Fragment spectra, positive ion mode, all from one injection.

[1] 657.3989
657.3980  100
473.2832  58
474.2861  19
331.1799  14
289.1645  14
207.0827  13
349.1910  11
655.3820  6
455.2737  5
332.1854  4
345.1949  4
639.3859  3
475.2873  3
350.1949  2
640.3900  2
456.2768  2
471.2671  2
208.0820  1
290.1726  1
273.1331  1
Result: No formula scored well. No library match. RT 4.7 min.

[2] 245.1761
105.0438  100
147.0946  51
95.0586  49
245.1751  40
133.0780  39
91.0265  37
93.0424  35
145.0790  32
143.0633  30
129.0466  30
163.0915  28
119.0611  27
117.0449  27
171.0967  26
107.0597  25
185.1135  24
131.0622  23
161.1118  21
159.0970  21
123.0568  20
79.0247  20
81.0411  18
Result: Low-mass fragments fit 117.0449 C7H5N2+, 107.0597 C6H7N2+. No formula scored well. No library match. RT 4.8 min.

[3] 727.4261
727.4263  100 C37H60N4NaO9+ precursor
665.4249  8 C36H58N4NaO6+ (loss of CH2O3)
421.3240  3
583.3809  3
666.4291  3
329.0754  3
347.0869  2
667.4084  2 C37H55N4O7+ (loss of H5NaO2)
599.3494  1
187.0407  1
584.3845  1
422.3276  1
403.3105  1
625.3912  1
709.4167  1 C37H58N4NaO8+ (loss of H2O)
668.4070  1
607.3832  1
267.0696  1
Result: Tentative composition C37H60N4NaO9+. A better scan would help confirm this. RT 5.2 min.

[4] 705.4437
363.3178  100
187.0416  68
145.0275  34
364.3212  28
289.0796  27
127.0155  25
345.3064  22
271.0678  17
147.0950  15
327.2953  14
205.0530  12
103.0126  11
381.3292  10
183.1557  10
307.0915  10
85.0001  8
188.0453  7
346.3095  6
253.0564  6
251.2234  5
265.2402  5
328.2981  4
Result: Tentative composition C37H61N4O9+. This ion alone may not settle the call. RT 5.2 min.

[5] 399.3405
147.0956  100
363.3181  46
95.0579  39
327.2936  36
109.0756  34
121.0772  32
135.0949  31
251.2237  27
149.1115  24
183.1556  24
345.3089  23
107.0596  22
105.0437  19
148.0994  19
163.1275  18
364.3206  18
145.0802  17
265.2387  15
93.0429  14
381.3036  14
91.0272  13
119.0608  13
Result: Neutral losses: 2 H2O to 363.3181, 3 H2O to 345.3089. Low-mass fragments fit 119.0608 C7H7N2+, 109.0756 C6H9N2+, 107.0596 C6H7N2+. No formula scored well. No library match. RT 5.3 min.

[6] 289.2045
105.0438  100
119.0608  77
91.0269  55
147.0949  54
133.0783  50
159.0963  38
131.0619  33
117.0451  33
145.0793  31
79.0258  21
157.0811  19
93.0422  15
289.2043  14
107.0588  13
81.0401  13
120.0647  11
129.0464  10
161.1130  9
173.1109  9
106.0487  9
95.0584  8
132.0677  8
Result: Low-mass fragments fit 119.0608 C7H7N2+, 117.0451 C7H5N2+. No formula scored well. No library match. RT 5.4 min.

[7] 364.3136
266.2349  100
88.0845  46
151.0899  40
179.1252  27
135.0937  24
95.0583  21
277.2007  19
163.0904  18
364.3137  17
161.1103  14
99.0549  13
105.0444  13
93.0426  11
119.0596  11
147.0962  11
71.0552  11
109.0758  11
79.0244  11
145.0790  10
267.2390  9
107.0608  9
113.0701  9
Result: Low-mass fragments fit 119.0596 C7H7N2+, 113.0701 C5H9N2O+, 109.0758 C6H9N2+, 107.0608 C6H7N2+, 105.0444 C6H5N2+, 99.0549 C4H7N2O+. No formula scored well. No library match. RT 5.6 min.

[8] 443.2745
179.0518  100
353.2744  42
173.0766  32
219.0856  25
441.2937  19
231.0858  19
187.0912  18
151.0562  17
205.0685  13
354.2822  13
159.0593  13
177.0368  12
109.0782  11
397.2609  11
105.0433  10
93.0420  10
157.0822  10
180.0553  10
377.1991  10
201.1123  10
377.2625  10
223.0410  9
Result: No formula scored well. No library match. RT 5.7 min.

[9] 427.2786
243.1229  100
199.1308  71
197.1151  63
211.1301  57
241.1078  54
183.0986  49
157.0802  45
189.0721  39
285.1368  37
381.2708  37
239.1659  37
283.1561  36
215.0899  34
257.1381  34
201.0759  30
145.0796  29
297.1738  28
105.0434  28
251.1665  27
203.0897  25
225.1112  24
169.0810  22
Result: Neutral losses: CH2O2 to 381.2708. No formula scored well. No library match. RT 6.2 min.

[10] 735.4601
637.4793  100 C39H66NaO5+ (loss of H3PO4)
638.4821  42
735.4596  28 C39H69NaO9P+ precursor
733.4440  15
733.5407  13
639.4855  10
619.4713  7
437.1970  5
439.2183  5
620.4744  5
597.4880  5 C37H66NaO4+
474.3815  5
599.4996  5 C37H68NaO4+
615.4938  4 C37H68NaO5+
477.2001  4
718.4607  4
473.2199  3
120.9427  3
573.4843  3
498.3786  3
719.4646  3
621.5092  3
Result: A weak lead: PA 36:4;O, C39H69O9P, [M+Na]+. RT 7.6 min.

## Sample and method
Organism or sample type: Clavulina cinerea
Acquired on: impact HD
Study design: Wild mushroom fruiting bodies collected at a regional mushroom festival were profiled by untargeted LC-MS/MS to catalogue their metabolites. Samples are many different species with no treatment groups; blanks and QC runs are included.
Material: mushroom fruiting body tissue
Extract: methanol
Setting: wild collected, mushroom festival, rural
Study: Mount Pisgah Mushrooms 2019 Samples
Keywords: Mushrooms, Mount Pisgah
